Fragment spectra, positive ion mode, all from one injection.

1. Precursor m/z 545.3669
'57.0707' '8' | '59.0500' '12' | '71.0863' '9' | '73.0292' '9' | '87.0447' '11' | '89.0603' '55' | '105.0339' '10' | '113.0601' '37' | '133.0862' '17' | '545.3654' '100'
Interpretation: Low-mass fragments fit 133.0862 C6H13O3+, 113.0601 C6H9O2+, 89.0603 C4H9O2+, 87.0447 C4H7O2+, 73.0292 C3H5O2+, 71.0863 C5H11+, 59.0500 C3H7O+. RT = 22.0 min

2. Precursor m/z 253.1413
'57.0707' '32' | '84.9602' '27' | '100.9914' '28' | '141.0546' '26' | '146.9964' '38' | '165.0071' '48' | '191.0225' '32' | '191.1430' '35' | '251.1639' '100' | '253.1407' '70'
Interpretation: Low-mass fragments fit 57.0707 C4H9+. RT = 22.0 min

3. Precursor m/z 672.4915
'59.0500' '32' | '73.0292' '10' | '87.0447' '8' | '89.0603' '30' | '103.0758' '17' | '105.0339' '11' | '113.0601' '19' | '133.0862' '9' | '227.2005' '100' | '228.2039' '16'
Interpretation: Low-mass fragments fit 133.0862 C6H13O3+, 113.0601 C6H9O2+, 103.0758 C5H11O2+, 89.0603 C4H9O2+, 87.0447 C4H7O2+, 73.0292 C3H5O2+, 59.0500 C3H7O+. RT = 22.0 min

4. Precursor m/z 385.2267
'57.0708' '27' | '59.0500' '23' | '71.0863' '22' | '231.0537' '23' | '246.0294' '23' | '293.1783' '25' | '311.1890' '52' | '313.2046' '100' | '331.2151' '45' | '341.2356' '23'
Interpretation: Low-mass fragments fit 71.0863 C5H11+, 59.0500 C3H7O+. RT = 22.0 min

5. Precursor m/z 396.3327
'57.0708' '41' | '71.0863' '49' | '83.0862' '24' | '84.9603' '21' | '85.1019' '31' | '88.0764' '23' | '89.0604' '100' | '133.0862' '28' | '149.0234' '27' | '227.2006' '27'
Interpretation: Low-mass fragments fit 133.0862 C6H13O3+, 89.0604 C4H9O2+, 88.0764 C4H10NO+, 85.1019 C6H13+, 83.0862 C6H11+, 71.0863 C5H11+. RT = 22.1 min

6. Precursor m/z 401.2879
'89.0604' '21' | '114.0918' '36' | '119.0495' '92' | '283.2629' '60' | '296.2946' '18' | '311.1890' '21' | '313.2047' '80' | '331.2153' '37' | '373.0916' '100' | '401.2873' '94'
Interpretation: Low-mass fragments fit 114.0918 C6H12NO+, 89.0604 C4H9O2+. RT = 22.1 min

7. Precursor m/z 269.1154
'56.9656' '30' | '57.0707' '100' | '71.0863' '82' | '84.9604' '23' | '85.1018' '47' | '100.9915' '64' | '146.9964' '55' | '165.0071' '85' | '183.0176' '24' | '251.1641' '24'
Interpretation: Low-mass fragments fit 85.1018 C6H13+, 71.0863 C5H11+, 57.0707 C4H9+. RT = 22.1 min

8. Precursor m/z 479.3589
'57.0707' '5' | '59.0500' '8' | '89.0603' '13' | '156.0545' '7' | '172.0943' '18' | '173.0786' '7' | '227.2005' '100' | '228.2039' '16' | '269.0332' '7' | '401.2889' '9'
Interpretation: Low-mass fragments fit 89.0603 C4H9O2+, 59.0500 C3H7O+, 57.0707 C4H9+. RT = 22.1 min

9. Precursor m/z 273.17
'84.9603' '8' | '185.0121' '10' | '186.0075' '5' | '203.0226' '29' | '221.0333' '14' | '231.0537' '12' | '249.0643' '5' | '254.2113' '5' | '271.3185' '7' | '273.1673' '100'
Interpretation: No annotation. RT = 22.1 min

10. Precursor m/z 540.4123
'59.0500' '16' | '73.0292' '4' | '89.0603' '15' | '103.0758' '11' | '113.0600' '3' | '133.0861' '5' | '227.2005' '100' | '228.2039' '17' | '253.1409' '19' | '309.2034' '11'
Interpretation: Low-mass fragments fit 103.0758 C5H11O2+, 89.0603 C4H9O2+, 59.0500 C3H7O+. RT = 22.1 min

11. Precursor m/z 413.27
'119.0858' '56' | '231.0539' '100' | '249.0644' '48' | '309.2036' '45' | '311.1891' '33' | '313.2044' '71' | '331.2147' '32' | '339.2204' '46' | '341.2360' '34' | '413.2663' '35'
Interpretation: Low-mass fragments fit 119.0858 C9H11+. RT = 22.1 min

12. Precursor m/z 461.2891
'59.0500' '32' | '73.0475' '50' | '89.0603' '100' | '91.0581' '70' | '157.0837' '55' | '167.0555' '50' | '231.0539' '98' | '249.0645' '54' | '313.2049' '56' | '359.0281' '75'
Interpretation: Low-mass fragments fit 89.0603 C4H9O2+, 59.0500 C3H7O+. RT = 22.1 min

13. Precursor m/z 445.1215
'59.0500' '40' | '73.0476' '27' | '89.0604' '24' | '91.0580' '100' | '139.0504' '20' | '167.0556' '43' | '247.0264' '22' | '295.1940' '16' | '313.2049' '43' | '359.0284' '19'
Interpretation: Low-mass fragments fit 139.0504 C6H7N2O2+, 89.0604 C4H9O2+. RT = 22.1 min

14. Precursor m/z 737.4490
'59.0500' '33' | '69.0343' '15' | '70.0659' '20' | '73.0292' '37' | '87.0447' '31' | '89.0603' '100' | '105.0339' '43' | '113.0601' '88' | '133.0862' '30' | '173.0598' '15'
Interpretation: Low-mass fragments fit 133.0862 C6H13O3+, 113.0601 C6H9O2+, 89.0603 C4H9O2+, 87.0447 C4H7O2+, 73.0292 C3H5O2+, 70.0659 C4H8N+, 69.0343 C4H5O+, 59.0500 C3H7O+. RT = 22.1 min

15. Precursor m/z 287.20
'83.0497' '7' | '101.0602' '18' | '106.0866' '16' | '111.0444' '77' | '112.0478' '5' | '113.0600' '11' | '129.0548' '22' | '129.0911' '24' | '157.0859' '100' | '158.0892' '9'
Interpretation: Low-mass fragments fit 113.0600 C6H9O2+, 111.0444 C6H7O2+, 101.0602 C5H9O2+, 83.0497 C5H7O+. RT = 22.1 min

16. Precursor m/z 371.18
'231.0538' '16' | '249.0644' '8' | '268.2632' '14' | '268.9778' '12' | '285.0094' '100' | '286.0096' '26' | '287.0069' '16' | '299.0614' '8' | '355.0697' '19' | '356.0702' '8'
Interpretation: Likely siloxane background ion. (p = 0.95). RT = 22.1 min

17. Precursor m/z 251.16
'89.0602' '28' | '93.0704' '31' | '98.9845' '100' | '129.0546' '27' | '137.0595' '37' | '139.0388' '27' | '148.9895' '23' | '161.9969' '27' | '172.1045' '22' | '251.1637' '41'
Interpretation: Low-mass fragments fit 93.0704 C7H9+, 89.0602 C4H9O2+. RT = 22.1 min

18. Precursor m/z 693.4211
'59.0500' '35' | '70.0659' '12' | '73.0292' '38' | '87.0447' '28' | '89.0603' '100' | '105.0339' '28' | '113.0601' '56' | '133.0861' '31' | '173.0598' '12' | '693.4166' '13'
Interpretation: Low-mass fragments fit 133.0861 C6H13O3+, 113.0601 C6H9O2+, 89.0603 C4H9O2+, 87.0447 C4H7O2+, 73.0292 C3H5O2+, 70.0659 C4H8N+, 59.0500 C3H7O+. RT = 22.1 min

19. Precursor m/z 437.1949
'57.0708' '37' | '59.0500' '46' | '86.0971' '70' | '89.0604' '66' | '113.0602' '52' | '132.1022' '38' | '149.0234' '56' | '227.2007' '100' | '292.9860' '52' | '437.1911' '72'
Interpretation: Low-mass fragments fit 132.1022 C6H14NO2+, 113.0602 C6H9O2+, 89.0604 C4H9O2+, 86.0971 C5H12N+. RT = 22.1 min

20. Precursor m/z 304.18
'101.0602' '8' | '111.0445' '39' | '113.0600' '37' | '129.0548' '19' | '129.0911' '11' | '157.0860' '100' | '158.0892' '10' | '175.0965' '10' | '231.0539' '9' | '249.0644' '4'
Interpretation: Low-mass fragments fit 113.0600 C6H9O2+, 111.0445 C6H7O2+, 101.0602 C5H9O2+. RT = 22.1 min

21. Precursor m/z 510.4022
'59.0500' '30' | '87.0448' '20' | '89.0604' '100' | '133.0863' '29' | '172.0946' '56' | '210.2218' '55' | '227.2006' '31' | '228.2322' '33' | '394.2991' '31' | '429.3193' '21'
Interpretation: Low-mass fragments fit 133.0863 C6H13O3+, 89.0604 C4H9O2+, 87.0448 C4H7O2+. RT = 22.1 min

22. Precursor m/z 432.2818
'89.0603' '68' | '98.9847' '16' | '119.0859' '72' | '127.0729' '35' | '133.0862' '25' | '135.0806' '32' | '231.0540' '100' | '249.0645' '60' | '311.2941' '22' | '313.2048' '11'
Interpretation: Low-mass fragments fit 135.0806 C9H11O+, 133.0862 C6H13O3+, 119.0859 C9H11+, 89.0603 C4H9O2+. RT = 22.1 min

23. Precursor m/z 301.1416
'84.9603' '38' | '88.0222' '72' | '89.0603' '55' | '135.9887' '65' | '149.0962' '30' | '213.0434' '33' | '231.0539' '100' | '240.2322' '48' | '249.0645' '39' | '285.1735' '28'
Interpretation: Low-mass fragments fit 89.0603 C4H9O2+. RT = 22.1 min

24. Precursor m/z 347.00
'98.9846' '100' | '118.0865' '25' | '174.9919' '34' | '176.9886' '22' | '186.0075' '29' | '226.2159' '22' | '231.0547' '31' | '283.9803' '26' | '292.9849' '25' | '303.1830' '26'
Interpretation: Low-mass fragments fit 118.0865 C5H12NO2+. RT = 22.1 min

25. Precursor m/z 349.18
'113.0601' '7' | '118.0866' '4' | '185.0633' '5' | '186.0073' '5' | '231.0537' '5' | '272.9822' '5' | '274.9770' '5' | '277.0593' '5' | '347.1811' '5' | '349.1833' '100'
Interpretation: Low-mass fragments fit 118.0866 C5H12NO2+, 113.0601 C6H9O2+. RT = 22.1 min

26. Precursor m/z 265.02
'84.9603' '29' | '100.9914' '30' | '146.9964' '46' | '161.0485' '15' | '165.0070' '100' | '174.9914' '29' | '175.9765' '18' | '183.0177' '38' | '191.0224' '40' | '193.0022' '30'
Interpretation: Likely metal adduct ion. (p = 0.50). RT = 22.1 min

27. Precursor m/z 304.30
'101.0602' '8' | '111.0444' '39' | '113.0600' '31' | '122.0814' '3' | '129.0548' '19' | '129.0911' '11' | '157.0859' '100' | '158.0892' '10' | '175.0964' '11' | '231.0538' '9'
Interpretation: Low-mass fragments fit 101.0602 C5H9O2+. RT = 22.1 min

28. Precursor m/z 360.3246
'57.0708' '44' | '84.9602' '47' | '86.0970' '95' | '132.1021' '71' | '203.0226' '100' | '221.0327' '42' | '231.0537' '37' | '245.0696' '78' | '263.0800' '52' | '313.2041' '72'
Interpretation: Low-mass fragments fit 132.1021 C6H14NO2+, 86.0970 C5H12N+. RT = 22.1 min

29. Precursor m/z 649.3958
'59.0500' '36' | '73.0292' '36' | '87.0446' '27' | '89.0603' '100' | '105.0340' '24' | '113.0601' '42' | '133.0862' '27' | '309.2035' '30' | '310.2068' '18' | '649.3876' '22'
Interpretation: Low-mass fragments fit 133.0862 C6H13O3+, 113.0601 C6H9O2+, 89.0603 C4H9O2+, 87.0446 C4H7O2+, 73.0292 C3H5O2+, 59.0500 C3H7O+. RT = 22.2 min

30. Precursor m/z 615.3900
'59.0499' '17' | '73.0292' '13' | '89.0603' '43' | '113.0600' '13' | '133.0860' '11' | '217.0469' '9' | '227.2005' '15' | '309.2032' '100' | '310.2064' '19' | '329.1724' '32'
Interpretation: Low-mass fragments fit 113.0600 C6H9O2+, 89.0603 C4H9O2+, 73.0292 C3H5O2+, 59.0499 C3H7O+. RT = 22.2 min

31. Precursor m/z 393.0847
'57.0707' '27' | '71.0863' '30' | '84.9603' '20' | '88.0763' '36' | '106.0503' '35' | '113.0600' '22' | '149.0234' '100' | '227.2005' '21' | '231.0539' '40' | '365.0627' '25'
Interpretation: Low-mass fragments fit 113.0600 C6H9O2+, 106.0503 C3H8NO3+, 88.0763 C4H10NO+, 71.0863 C5H11+. RT = 22.2 min

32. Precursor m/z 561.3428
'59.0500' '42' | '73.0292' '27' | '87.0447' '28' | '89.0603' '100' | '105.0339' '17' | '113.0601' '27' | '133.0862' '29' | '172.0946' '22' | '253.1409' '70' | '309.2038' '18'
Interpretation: Low-mass fragments fit 133.0862 C6H13O3+, 113.0601 C6H9O2+, 89.0603 C4H9O2+, 87.0447 C4H7O2+, 73.0292 C3H5O2+. RT = 22.2 min

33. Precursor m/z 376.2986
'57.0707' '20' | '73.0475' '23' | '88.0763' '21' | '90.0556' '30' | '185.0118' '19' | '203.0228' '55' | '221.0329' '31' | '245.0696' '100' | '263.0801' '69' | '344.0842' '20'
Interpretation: Low-mass fragments fit 90.0556 C3H8NO2+, 88.0763 C4H10NO+. RT = 22.2 min

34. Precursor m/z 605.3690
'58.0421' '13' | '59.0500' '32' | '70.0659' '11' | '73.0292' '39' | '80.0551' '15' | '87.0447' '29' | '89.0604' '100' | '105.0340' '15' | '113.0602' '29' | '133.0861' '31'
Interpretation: Low-mass fragments fit 133.0861 C6H13O3+, 113.0602 C6H9O2+, 89.0604 C4H9O2+, 87.0447 C4H7O2+, 73.0292 C3H5O2+, 70.0659 C4H8N+. RT = 22.2 min

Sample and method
Source: Theonella swinhoei
Mass spectrometer: Q Exactive
Study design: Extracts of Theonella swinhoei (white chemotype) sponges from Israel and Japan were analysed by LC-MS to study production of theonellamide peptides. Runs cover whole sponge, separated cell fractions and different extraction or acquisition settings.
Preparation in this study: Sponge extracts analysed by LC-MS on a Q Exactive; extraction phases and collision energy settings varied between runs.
Title: Theonella swinhoei (white chemotype)
